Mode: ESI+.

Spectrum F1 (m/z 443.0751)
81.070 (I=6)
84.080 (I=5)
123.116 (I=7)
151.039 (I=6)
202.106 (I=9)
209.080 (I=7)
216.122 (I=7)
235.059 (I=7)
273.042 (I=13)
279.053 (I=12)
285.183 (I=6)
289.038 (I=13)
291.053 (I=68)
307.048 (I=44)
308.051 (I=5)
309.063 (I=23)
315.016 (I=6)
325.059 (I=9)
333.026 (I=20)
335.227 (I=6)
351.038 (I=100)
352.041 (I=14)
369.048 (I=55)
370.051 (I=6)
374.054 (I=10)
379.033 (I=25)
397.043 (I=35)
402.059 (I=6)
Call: Fragments with one fitting formula: 123.116 C9H15+, 84.080 C5H10N+, 81.070 C6H9+. RT 3.0 min.

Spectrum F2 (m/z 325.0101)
62.060 (I=14)
68.997 (I=18) [C3HO2+]
81.033 (I=11) [C5H5O+]
111.007 (I=92) [C5H3O3+]
184.999 (I=22) [C8H6ClO3+]
211.015 (I=19) [C10H8ClO3+]
212.972 (I=13)
215.010 (I=5)
226.950 (I=20)
230.982 (I=7)
236.994 (I=100) [C11H6ClO4+ loss of C3H4O3]
237.997 (I=6)
239.010 (I=14) [C11H8ClO4+ loss of C3H2O3]
240.966 (I=54)
241.969 (I=9)
251.010 (I=10) [C12H8ClO4+ loss of C2H2O3]
258.977 (I=11)
261.041 (I=12)
262.109 (I=6)
264.989 (I=68) [C12H6ClO5+ loss of C2H4O2]
265.992 (I=5)
279.005 (I=12) [C13H8ClO5+ loss of CH2O2]
282.999 (I=12) [C12H8ClO6+ loss of C2H2O]
285.036 (I=6)
293.133 (I=19)
301.023 (I=6)
307.000 (I=29) [C14H8ClO6+ loss of H2O]
325.009 (I=8) [C14H10ClO7+ precursor]
Call: C14H10ClO7+; most likely C14H9ClO7 as [M+H]+. No structure assigned. (p = 0.86). RT 3.5 min.

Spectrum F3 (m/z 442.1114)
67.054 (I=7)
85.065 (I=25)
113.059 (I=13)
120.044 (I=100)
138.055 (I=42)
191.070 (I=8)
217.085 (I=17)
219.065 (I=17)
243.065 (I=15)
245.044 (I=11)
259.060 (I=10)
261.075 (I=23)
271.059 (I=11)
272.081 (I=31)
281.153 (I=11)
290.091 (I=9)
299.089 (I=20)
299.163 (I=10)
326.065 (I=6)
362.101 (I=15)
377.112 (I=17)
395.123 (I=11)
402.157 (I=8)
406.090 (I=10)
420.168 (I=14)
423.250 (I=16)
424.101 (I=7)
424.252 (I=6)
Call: Losses from the precursor: 2 H2O to 406.090. Fragments with one fitting formula: 138.055 C7H8NO2+, 113.059 C6H9O2+, 85.065 C5H9O+, 67.054 C5H7+. RT 4.8 min.

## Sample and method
Species: Alternaria
Instrument: Q Exactive
Time: 3 weeks
Material: fungal culture extract
Method: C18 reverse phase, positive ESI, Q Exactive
Extract: ethyl acetate
Study: Chemical and Genetic Fungal Diversity
